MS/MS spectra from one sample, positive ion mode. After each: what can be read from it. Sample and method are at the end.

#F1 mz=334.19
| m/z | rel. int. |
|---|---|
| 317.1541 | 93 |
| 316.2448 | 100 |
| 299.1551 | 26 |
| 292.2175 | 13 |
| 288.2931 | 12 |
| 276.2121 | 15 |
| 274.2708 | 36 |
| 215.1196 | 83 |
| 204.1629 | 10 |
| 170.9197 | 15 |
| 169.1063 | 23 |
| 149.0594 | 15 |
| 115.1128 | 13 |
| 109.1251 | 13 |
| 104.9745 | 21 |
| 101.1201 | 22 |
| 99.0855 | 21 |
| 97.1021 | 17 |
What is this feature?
Low-mass fragments fit 115.1128 C7H15O+, 97.1021 C7H13+. Observed at 24.6 min.

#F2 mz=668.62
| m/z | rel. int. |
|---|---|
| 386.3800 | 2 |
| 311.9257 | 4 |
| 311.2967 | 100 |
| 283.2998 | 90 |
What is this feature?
Unknown. Observed at 23.5 min.

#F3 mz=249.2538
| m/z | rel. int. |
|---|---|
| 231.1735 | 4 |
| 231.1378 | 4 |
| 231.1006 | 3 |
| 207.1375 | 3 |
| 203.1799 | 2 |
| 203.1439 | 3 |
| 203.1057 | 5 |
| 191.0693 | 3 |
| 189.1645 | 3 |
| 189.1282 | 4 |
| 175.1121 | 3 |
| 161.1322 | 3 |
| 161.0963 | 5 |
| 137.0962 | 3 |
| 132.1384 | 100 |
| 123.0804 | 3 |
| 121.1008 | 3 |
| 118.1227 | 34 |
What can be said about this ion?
Low-mass fragments fit 132.1384 C7H18NO+, 118.1227 C6H16NO+. Observed at 23.8 min.

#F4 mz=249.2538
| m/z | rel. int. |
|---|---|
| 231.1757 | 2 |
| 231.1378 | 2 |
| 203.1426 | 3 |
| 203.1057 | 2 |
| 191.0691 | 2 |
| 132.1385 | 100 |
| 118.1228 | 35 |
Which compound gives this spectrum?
Low-mass fragments fit 132.1385 C7H18NO+, 118.1228 C6H16NO+. Observed at 31.4 min.

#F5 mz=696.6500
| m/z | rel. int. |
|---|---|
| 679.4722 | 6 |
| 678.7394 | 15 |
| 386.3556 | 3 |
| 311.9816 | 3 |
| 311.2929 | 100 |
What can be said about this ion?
Unknown. Observed at 25.4 min.

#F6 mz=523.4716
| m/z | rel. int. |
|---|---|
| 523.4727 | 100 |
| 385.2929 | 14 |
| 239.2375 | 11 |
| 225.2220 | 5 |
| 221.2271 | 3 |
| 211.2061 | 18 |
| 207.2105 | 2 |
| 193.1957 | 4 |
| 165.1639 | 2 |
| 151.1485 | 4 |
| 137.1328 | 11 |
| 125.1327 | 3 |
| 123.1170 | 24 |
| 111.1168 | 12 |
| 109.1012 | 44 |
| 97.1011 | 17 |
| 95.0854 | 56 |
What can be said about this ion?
Low-mass fragments fit 151.1485 C11H19+, 137.1328 C10H17+, 123.1170 C9H15+, 111.1168 C8H15+, 109.1012 C8H13+, 97.1011 C7H13+, 95.0854 C7H11+. Observed at 27.8 min.

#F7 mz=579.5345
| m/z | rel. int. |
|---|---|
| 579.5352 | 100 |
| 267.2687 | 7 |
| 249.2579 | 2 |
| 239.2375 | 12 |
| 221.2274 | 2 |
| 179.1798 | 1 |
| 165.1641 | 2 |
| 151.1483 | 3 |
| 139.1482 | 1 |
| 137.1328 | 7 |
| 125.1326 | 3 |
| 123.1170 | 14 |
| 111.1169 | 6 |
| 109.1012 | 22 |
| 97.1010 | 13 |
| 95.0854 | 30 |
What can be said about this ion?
Low-mass fragments fit 165.1641 C12H21+, 151.1483 C11H19+, 137.1328 C10H17+, 125.1326 C9H17+, 123.1170 C9H15+, 111.1169 C8H15+, 109.1012 C8H13+, 97.1010 C7H13+, 95.0854 C7H11+. Observed at 24.2 min.

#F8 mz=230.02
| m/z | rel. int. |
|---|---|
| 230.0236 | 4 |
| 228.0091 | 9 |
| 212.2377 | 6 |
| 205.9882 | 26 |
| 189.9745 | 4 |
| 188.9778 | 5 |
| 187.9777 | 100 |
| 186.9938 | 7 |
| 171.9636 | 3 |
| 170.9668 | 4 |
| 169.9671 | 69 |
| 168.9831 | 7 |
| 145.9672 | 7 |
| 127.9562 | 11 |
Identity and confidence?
Likely inorganic or metal-containing ion. Observed at 31.0 min.

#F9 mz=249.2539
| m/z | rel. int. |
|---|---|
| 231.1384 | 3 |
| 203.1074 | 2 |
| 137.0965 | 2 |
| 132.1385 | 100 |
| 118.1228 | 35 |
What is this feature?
Low-mass fragments fit 132.1385 C7H18NO+, 118.1228 C6H16NO+. Observed at 29.2 min.

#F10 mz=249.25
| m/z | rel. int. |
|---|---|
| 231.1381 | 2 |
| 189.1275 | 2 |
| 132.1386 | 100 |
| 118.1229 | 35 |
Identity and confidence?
Unassigned. Observed at 27.7 min.

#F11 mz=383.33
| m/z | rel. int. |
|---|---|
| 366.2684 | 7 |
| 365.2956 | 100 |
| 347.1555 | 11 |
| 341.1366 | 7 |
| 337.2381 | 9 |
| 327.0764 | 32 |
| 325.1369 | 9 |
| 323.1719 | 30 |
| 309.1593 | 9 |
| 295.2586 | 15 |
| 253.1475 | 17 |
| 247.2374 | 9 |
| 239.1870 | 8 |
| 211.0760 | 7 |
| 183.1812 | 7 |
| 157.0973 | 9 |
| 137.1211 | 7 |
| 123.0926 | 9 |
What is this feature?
Low-mass fragments fit 123.0926 C7H11N2+. Observed at 25.4 min.

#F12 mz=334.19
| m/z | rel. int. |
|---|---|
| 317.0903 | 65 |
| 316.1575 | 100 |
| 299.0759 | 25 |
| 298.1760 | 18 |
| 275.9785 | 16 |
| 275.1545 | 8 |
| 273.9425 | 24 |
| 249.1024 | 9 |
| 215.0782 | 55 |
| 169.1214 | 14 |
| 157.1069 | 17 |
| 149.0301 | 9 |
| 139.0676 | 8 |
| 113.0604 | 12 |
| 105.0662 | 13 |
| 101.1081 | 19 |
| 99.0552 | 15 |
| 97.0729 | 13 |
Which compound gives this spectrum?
Low-mass fragments fit 113.0604 C6H9O2+, 101.1081 C5H13N2+, 99.0552 C4H7N2O+. Observed at 23.7 min.

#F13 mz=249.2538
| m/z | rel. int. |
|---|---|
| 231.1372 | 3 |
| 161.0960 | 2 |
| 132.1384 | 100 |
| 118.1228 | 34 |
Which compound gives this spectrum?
Low-mass fragments fit 132.1384 C7H18NO+, 118.1228 C6H16NO+. Observed at 28.7 min.

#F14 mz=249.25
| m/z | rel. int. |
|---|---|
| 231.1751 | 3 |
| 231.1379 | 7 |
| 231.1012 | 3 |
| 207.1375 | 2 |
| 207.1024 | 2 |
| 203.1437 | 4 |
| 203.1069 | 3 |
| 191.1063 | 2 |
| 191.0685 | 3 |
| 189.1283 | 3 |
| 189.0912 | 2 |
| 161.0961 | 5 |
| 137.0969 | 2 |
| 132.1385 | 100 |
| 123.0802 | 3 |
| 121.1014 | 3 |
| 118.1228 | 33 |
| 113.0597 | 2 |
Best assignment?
Unknown. Observed at 24.3 min.

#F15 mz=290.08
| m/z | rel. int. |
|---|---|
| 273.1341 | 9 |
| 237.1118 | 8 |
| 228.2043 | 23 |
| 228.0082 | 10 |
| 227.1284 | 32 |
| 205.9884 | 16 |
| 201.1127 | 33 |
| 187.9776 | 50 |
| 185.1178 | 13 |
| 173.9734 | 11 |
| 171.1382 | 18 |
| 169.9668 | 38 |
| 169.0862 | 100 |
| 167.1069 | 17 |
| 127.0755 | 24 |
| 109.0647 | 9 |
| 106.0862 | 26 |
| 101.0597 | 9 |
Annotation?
Low-mass fragments fit 106.0862 C4H12NO2+. Observed at 28.9 min.

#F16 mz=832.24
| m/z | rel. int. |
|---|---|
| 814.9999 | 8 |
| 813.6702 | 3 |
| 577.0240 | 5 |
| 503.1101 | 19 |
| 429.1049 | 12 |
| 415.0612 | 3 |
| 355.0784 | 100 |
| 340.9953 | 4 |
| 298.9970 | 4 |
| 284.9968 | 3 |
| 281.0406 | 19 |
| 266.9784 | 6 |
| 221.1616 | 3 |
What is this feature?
Likely siloxane background ion. A better scan would help confirm this. Observed at 23.6 min.

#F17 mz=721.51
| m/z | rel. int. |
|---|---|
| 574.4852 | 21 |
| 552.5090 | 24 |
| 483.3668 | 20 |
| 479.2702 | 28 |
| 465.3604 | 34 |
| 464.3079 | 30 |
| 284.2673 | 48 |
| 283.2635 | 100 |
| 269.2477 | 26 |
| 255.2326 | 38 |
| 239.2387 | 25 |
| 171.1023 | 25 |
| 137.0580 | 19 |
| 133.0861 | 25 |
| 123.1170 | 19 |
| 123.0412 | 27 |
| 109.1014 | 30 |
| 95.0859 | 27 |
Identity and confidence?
Low-mass fragments fit 171.1023 C9H15O3+, 123.1170 C9H15+, 109.1014 C8H13+, 95.0859 C7H11+. Observed at 23.0 min.

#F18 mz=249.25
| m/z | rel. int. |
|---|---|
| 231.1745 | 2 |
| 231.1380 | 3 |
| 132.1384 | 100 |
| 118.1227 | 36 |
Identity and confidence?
No annotation. Observed at 28.5 min.

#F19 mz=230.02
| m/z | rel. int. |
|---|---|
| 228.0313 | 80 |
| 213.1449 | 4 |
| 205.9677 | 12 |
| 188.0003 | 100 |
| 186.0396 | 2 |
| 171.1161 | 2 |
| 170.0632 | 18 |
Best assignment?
Likely inorganic or metal-containing ion. A better scan would help confirm this. Observed at 29.0 min.

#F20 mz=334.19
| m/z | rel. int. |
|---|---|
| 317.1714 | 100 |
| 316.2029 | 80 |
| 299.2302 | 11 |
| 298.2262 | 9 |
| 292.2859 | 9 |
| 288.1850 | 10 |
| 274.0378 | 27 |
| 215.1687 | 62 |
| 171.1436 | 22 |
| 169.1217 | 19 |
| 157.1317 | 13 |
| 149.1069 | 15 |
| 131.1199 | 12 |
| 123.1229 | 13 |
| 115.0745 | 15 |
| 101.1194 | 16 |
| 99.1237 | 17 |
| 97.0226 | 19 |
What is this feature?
Low-mass fragments fit 149.1069 C9H13N2+. Observed at 23.2 min.

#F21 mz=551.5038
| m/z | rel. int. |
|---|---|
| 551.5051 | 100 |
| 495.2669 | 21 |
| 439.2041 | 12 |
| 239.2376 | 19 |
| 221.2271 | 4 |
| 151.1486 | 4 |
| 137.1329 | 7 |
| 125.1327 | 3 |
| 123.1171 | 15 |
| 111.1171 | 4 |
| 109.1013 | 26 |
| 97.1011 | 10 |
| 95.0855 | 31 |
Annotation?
Low-mass fragments fit 151.1486 C11H19+, 137.1329 C10H17+, 125.1327 C9H17+, 123.1171 C9H15+, 111.1171 C8H15+, 109.1013 C8H13+, 97.1011 C7H13+, 95.0855 C7H11+. Observed at 23.3 min.

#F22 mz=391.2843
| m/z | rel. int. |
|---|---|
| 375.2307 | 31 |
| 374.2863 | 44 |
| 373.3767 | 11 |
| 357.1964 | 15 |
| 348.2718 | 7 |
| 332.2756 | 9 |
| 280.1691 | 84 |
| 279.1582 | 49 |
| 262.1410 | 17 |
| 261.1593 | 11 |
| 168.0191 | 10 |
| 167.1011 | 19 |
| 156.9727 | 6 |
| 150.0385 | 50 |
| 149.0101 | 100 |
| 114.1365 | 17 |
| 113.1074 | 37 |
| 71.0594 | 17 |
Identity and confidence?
Low-mass fragments fit 113.1074 C6H13N2+, 71.0594 C3H7N2+. Observed at 23.6 min.

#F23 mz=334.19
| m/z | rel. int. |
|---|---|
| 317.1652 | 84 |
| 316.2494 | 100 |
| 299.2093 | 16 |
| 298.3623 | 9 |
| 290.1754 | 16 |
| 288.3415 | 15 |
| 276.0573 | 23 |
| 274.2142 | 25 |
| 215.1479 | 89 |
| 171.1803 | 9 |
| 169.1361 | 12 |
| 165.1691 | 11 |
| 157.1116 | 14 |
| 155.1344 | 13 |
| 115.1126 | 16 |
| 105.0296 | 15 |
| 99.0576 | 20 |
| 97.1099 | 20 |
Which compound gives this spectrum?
Low-mass fragments fit 115.1126 C7H15O+. Observed at 26.1 min.

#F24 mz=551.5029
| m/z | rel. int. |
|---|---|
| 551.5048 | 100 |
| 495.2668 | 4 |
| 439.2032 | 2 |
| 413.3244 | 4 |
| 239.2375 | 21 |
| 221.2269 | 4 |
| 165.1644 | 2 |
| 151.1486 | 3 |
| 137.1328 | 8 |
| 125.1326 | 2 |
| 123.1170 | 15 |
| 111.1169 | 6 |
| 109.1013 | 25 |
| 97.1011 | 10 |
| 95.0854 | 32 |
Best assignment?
Low-mass fragments fit 165.1644 C12H21+, 151.1486 C11H19+, 137.1328 C10H17+, 125.1326 C9H17+, 123.1170 C9H15+, 111.1169 C8H15+, 109.1013 C8H13+, 97.1011 C7H13+, 95.0854 C7H11+. Observed at 28.3 min.

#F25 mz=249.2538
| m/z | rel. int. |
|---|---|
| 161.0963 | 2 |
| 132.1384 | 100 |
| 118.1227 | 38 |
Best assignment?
Low-mass fragments fit 132.1384 C7H18NO+, 118.1227 C6H16NO+. Observed at 28.2 min.

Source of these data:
Mass spectrometer: LTQ Velos ETD
This injection: run type: blank; method: LC-MS/MS lipidomics, positive mode
Dataset: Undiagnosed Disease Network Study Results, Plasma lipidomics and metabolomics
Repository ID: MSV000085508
